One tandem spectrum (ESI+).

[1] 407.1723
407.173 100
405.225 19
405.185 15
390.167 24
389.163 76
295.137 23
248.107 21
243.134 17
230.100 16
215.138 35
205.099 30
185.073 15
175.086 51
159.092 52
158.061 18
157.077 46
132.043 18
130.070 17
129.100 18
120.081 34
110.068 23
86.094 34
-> Small ions: 120.081 C8H10N+. Formula: undetermined. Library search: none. Retention 173 s.

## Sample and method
Organism or sample type: Mus musculus
Acquired on: maXis
Preparation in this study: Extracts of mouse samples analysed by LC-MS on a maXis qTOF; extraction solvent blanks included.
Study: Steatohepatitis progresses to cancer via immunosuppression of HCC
